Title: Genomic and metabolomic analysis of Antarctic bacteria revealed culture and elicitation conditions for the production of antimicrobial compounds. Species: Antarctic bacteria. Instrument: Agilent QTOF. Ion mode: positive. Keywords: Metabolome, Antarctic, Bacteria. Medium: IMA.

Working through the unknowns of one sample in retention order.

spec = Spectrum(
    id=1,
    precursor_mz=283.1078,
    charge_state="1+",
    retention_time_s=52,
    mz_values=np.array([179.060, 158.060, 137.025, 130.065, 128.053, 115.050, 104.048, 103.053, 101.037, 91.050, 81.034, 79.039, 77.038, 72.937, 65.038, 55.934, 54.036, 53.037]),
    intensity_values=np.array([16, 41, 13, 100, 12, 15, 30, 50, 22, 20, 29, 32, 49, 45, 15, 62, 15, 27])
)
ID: Likely formula C16H14N2O3 ([M+H]+, ion C16H15N2O3+). This scan alone may not settle the call.
Assigned peaks: 179.060: C12H7N2+; 158.060: C10H8NO+; 130.065: C9H8N+; 115.050: C4H7N2O2+; 104.048: C7H6N+; 103.053: C8H7+; 91.050: C2H7N2O2+; 81.034: C5H5O+; 79.039: C2H7O3+; 77.038: C6H5+; 65.038: C5H5+; 53.037: C4H5+

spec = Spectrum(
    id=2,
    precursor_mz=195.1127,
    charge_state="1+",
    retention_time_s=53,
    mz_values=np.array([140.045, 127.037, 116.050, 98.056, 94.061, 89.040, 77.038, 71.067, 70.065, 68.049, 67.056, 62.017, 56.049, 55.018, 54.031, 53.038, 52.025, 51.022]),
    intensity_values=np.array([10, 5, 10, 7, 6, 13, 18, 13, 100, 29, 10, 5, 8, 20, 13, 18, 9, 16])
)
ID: [M+H]+ of C10H14N2O2; a weak lead is O=C1C2CCCN2C(=O)C2CCCN12 or something close to it.
Structure candidates for C10H14N2O2 [M+H]+, most likely first: O=C1C2CCCN2C(=O)C2CCCN12: 58%; C=CCC1NC(=O)C2CCCN2C1=O: 4%; none of these: 38%
Assigned peaks: 116.050: C8H6N+ loss of C2H9NO2; 77.038: C6H5+; 70.065: C4H8N+; 68.049: C4H6N+; 56.049: C3H6N+; 55.018: C3H3O+; 53.038: C4H5+; 51.022: C4H3+

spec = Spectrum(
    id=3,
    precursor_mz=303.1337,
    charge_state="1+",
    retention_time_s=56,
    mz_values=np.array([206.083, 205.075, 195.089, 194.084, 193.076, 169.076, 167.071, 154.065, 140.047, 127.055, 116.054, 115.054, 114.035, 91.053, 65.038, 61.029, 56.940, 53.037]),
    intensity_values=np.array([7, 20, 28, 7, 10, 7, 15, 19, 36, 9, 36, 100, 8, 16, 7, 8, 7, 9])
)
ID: Small ions: 61.029 C2H5O2+. Formula: undetermined. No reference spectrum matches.

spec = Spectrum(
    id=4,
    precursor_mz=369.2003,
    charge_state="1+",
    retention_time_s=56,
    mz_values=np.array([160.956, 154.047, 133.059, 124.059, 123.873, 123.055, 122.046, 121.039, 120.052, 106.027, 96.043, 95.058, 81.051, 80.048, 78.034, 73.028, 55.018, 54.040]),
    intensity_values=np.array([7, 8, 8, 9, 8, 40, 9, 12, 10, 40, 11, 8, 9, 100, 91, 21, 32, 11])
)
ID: Small ions: 78.034 C5H4N+, 73.028 C3H5O2+, 55.018 C3H3O+. Candidate ion formulas, none certain: C18H29N2O6+ (score 0.17, explains 79%). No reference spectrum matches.

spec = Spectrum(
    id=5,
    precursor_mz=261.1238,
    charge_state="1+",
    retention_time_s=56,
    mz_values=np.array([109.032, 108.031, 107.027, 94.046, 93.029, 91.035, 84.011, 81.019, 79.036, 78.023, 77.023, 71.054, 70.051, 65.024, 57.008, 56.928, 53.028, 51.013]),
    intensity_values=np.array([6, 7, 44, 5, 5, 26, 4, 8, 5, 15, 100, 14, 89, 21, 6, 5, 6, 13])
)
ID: [M+H]+ of C14H16N2O3; probably cyclo(tyrosyl-prolyl), O=C1NC(Cc2ccc(O)cc2)C(=O)N2CCCC12 or a near isomer. Likely class: Carboxylic acids and derivatives. This scan alone may not settle the call.
Structure candidates for C14H16N2O3 [M+H]+, most likely first: cyclo(tyrosyl-prolyl), O=C1NC(Cc2ccc(O)cc2)C(=O)N2CCCC12: 86%; none of these: 14%
Assigned peaks: 77.023: C2H5O3+; 65.024: CH5O3+

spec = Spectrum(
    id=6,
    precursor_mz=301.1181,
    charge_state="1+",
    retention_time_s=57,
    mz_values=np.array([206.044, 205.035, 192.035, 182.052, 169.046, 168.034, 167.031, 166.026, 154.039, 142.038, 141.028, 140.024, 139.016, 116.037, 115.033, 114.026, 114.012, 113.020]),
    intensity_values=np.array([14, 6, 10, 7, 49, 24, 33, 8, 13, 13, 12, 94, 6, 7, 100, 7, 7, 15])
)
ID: Ion formula C16H17N2O4+; adduct and structure open. This scan alone may not settle the call. Some main peaks are unassigned, so the spectrum may be mixed.

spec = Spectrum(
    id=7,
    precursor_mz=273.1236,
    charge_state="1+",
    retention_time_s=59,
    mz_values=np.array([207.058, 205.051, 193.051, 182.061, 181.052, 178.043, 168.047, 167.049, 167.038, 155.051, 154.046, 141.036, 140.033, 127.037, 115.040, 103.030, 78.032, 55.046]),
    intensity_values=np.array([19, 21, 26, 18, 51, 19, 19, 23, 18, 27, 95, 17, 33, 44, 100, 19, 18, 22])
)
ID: Ion formula C15H17N2O3+; adduct and structure open. This scan alone may not settle the call.

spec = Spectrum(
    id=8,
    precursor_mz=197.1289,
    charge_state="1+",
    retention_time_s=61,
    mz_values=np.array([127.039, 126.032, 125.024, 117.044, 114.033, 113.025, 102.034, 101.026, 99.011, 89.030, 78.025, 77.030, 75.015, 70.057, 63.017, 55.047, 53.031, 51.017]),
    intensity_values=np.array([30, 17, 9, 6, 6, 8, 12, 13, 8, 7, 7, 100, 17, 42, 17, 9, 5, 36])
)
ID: Ion formula C10H17N2O2+; adduct and structure open. This scan alone may not settle the call. Some main peaks are unassigned, so the spectrum may be mixed.

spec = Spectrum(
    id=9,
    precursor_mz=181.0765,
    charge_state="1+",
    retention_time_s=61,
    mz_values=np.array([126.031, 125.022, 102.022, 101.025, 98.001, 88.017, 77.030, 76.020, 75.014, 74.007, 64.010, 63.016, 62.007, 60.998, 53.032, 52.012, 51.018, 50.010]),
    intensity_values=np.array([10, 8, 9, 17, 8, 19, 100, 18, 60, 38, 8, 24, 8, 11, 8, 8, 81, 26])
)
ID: Ion formula C12H9N2+; adduct and structure open. This scan alone may not settle the call. Some main peaks are unassigned, so the spectrum may be mixed.

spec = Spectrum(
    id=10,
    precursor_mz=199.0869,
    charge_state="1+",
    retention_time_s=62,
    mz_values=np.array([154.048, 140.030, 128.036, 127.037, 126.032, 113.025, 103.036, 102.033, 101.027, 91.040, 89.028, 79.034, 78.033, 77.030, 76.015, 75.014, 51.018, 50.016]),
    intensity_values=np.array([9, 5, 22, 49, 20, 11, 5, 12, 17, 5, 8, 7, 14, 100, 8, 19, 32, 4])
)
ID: Ion formula C12H11N2O+; adduct and structure open. This scan alone may not settle the call. Some main peaks are unassigned, so the spectrum may be mixed.

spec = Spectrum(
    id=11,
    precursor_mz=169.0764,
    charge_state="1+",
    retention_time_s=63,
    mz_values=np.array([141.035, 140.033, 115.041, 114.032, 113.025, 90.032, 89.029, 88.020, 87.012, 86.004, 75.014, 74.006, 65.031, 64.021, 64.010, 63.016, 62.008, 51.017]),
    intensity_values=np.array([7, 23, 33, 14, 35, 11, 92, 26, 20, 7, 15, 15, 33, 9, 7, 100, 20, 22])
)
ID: Ion formula C11H9N2+; adduct and structure open. This scan alone may not settle the call. Some main peaks are unassigned, so the spectrum may be mixed.

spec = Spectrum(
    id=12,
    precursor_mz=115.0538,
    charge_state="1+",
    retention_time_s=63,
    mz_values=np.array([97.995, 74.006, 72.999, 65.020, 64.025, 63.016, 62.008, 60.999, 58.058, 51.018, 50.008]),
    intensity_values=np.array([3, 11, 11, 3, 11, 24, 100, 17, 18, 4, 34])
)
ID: Tentative composition C9H7+. May be an in-source fragment. Some main peaks are unassigned, so the spectrum may be mixed.

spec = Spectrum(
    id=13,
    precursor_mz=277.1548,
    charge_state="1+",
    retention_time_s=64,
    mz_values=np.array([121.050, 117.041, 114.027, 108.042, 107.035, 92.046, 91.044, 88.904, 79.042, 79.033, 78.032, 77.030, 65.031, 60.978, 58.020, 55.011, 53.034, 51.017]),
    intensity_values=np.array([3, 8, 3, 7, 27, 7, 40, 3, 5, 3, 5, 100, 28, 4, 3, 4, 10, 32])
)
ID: Ion formula C15H21N2O3+; adduct and structure open. This scan alone may not settle the call. Some main peaks are unassigned, so the spectrum may be mixed.

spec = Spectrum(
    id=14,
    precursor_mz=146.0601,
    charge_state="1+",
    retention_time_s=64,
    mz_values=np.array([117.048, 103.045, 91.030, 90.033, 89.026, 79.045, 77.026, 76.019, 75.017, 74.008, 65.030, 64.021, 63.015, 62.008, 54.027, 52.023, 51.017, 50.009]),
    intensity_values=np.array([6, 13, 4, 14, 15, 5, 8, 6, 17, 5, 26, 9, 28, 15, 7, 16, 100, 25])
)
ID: Ion formula C9H8NO+; adduct and structure open. Some main peaks are unassigned, so the spectrum may be mixed.

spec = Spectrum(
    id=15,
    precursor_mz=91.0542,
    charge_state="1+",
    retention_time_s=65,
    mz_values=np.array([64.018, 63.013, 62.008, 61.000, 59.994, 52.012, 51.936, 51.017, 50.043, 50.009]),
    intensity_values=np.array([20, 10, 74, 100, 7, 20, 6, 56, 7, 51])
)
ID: Tentative composition C7H7+. This scan alone may not settle the call. Some main peaks are unassigned, so the spectrum may be mixed.

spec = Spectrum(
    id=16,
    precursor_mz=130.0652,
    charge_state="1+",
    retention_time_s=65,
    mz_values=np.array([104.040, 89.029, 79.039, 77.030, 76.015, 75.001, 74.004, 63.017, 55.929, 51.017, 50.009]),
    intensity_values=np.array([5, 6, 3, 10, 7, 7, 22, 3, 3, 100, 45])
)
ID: Tentative composition C9H8N+. Some main peaks are unassigned, so the spectrum may be mixed.

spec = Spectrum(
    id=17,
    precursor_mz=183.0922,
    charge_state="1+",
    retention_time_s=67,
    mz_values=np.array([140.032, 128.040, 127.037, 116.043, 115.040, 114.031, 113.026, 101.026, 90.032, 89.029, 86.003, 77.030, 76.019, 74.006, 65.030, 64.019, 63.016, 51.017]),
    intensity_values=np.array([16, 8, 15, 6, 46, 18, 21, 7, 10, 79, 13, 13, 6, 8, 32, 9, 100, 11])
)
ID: Tentative composition C12H11N2+. This scan alone may not settle the call. Some main peaks are unassigned, so the spectrum may be mixed.

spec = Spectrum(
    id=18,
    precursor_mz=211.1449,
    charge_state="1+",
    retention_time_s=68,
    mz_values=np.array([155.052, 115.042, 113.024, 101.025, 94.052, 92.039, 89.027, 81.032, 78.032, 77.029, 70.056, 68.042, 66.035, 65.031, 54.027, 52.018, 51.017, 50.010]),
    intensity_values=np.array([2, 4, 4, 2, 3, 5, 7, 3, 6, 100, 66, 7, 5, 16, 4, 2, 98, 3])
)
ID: Tentative composition C11H19N2O2+. This scan alone may not settle the call. Some main peaks are unassigned, so the spectrum may be mixed.

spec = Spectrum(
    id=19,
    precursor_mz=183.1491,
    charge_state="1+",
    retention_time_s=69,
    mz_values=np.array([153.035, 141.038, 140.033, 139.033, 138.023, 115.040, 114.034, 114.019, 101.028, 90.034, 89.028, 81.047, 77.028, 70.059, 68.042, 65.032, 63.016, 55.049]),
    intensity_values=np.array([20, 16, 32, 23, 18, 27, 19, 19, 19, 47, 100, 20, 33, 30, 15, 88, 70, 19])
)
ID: Tentative composition C10H19N2O+. This scan alone may not settle the call. Some main peaks are unassigned, so the spectrum may be mixed.

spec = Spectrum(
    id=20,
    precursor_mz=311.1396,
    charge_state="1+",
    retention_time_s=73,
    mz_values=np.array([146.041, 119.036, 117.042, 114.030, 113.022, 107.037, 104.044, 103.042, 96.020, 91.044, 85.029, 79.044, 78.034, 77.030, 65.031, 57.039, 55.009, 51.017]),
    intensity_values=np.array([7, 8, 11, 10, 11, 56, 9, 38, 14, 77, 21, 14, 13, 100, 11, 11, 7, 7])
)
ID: Ion formula C18H19N2O3+; adduct and structure open. This scan alone may not settle the call. Some main peaks are unassigned, so the spectrum may be mixed.

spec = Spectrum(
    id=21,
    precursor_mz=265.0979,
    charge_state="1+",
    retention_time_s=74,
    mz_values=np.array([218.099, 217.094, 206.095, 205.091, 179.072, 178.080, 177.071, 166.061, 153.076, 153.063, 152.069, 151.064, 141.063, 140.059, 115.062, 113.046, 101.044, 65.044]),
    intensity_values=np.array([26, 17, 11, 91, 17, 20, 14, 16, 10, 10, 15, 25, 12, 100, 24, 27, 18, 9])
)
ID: Tentative composition C16H13N2O2+. This scan alone may not settle the call.

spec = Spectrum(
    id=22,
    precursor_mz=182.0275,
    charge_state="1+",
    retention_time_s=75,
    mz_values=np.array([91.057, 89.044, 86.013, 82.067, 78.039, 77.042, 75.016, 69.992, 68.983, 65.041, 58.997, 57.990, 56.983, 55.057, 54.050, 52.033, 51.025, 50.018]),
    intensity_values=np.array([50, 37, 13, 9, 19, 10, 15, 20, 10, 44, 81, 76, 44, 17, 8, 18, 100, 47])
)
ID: Tentative composition C8H8NO2S+. This scan alone may not settle the call. Some main peaks are unassigned, so the spectrum may be mixed.

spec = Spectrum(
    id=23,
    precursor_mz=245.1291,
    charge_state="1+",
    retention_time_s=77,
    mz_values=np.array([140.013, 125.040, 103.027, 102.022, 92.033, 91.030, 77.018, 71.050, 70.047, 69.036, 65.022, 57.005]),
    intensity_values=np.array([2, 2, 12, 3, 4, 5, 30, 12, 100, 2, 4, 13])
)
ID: Tentative composition C14H17N2O2+. This scan alone may not settle the call. Some main peaks are unassigned, so the spectrum may be mixed.

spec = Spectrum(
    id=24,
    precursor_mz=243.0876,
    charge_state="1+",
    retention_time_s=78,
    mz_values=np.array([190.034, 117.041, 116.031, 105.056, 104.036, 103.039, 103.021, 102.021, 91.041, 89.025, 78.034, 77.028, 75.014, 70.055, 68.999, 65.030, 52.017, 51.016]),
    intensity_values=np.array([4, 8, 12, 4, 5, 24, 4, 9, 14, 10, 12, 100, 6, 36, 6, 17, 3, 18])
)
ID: Ion formula C12H11N4O2+; adduct and structure open. This scan alone may not settle the call. Some main peaks are unassigned, so the spectrum may be mixed.

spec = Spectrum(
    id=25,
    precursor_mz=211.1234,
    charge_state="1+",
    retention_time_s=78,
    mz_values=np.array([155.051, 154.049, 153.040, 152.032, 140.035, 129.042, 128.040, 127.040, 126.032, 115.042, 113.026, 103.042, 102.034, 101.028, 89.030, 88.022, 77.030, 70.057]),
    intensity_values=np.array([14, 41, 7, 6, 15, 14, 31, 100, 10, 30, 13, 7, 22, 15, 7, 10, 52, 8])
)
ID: Tentative composition C14H15N2+. This scan alone may not settle the call.
Assigned peaks: 102.034: C7H4N+
